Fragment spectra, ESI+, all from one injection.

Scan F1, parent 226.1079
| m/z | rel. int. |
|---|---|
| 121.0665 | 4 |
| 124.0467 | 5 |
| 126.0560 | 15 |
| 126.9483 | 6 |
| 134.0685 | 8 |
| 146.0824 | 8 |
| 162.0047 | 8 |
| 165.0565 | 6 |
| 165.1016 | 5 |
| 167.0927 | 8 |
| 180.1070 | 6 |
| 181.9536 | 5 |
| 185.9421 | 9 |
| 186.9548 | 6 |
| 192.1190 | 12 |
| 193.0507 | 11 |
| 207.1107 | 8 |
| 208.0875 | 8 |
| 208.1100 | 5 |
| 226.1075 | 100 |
Ion formula probably C11H16NO4+. This scan alone may not settle the call. Eluted at 112 s.

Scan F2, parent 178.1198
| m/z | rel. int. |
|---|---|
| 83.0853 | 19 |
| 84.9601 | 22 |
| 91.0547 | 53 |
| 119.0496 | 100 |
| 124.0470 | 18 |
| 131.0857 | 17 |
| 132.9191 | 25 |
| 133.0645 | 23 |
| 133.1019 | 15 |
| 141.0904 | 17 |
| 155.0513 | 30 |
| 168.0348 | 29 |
Fragments with one fitting formula: 83.0853 C6H11+. No confident formula. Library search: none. Eluted at 115 s.

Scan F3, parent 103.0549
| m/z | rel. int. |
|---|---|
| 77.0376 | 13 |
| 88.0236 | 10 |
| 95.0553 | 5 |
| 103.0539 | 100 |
Ion formula probably C8H7+. Eluted at 50 s.

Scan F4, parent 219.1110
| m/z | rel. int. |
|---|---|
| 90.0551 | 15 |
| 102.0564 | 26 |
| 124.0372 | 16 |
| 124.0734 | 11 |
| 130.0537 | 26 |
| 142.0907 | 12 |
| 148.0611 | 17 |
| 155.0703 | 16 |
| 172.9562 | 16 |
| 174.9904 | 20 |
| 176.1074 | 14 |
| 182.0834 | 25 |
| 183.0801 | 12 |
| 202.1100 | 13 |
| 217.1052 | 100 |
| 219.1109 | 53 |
Fragments with one fitting formula: 90.0551 C3H8NO2+. No confident formula. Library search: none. Eluted at 75 s.

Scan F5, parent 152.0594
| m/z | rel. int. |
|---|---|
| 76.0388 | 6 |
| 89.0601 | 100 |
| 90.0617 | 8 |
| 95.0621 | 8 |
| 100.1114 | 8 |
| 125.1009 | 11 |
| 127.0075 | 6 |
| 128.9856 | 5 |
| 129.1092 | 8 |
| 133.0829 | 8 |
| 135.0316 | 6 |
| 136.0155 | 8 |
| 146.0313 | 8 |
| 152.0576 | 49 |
Fragments with one fitting formula: 89.0601 C4H9O2+, 76.0388 C2H6NO2+. Often a marker: 89.0601 (polyethylene glycol unit); isomers are possible. No confident formula. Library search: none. Eluted at 35 s.

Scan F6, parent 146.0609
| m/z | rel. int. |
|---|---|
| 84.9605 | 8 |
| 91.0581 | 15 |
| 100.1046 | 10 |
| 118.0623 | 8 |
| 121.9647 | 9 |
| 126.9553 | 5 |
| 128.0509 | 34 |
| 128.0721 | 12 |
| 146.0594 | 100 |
Ion formula probably C9H8NO+. Eluted at 68 s.

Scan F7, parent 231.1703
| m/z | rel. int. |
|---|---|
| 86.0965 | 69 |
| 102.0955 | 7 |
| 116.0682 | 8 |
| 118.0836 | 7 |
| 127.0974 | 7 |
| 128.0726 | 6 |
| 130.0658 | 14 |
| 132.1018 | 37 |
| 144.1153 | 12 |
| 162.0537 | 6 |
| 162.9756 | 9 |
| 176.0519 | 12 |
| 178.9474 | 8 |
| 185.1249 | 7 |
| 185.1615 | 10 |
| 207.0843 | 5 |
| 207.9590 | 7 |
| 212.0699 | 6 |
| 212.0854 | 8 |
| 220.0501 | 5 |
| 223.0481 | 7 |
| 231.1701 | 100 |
Ion C11H23N2O3+, likely [M+H]+ of C11H22N2O3; structure open. Eluted at 117 s.

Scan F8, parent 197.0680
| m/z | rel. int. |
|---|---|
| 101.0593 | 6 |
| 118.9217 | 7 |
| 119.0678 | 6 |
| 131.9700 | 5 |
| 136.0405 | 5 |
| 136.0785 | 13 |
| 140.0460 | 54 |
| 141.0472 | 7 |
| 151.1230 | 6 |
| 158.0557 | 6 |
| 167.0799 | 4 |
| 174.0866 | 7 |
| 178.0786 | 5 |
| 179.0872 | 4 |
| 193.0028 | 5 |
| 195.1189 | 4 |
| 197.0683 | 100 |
Candidate ion formulas, none certain: C7H9N4O3+ (score 0.10, explains 34%). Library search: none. Eluted at 111 s.

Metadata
Organism: Homo sapiens
Acquired on: maXis impact HD
Sample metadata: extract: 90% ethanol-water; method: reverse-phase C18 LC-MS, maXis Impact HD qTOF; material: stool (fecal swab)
Project: American Gut Phase 1 - Metabolomics
Keywords: human, stool, fecal, metabolome
Repository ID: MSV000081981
